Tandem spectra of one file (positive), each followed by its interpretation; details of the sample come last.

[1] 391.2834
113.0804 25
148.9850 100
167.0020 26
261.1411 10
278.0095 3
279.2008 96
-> Best ion formula, uncertain: C24H39O4+. Much of the strong signal is not assigned to this ion. RT 51.9 min.

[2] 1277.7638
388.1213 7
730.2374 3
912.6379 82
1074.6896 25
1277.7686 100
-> Losses from the precursor: C8H13NO5 to 1074.6896. Tentatively CCCCCCCCCCCCCC=CC(O)C(COC1OC(CO)C(OC2OC(CO)C(OC3OC(CO)C(O)C(O)C3NC(C)=O)C(OC3OC(CO)C(O)C(O)C3O)C2O)C(O)C1O)NC(=O)CCCCCCCCCCCCCCCCC or a related isomer (C62H114N2O23, [M+Na]+). Class: Sphingolipids. RT 52.0 min.

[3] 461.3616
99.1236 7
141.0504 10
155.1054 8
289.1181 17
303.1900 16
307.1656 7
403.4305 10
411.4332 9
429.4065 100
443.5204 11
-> Best ion formula, uncertain: C29H49O4+. A better scan would help confirm this. Much of the strong signal is not assigned to this ion. RT 52.2 min.

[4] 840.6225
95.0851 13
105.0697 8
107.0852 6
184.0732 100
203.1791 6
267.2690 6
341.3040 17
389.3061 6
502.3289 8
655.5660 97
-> Low-mass fragments fit 107.0852 C8H11+, 105.0697 C8H9+, 95.0851 C7H11+. RT 53.3 min.

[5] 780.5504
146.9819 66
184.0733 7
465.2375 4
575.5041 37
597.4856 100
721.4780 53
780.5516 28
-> Losses from the precursor: C3H9N to 721.4780. C42H80NNaO8P+; most likely C42H80NO8P as [M+Na]+. No structure assigned. Class: Glycerophospholipids. RT 53.4 min.

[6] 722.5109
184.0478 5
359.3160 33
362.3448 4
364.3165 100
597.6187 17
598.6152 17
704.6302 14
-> The ion is C41H73NO7P+. A better scan would help confirm this. Much of the strong signal is not assigned to this ion. RT 53.5 min.

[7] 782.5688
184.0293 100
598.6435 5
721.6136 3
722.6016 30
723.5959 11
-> Best ion formula, uncertain: C44H81NO8P+. RT 54.4 min.

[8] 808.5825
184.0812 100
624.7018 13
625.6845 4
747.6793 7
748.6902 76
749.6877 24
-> Best ion formula, uncertain: C46H83NO8P+. Much of the strong signal is not assigned to this ion. RT 54.8 min.

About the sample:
Organism or sample type: Papio anubis
Instrument: LTQ Orbitrap Velos (Thermo Scientific)
Preparation in this study: Lipid extraction from fetal left ventricle tissue; nanoACQUITY UPLC HSS T3 reverse-phase column, positive ESI, LTQ Orbitrap Velos, m/z 200-2000.
Study design: Study of how moderate maternal nutrient restriction causing intrauterine growth restriction affects fetal baboon cardiac tissue. Lipidomics of fetal heart tissue was done, with fetuses from control-fed or 70% diet-restricted mothers.
Material: fetal cardiac tissue
Project: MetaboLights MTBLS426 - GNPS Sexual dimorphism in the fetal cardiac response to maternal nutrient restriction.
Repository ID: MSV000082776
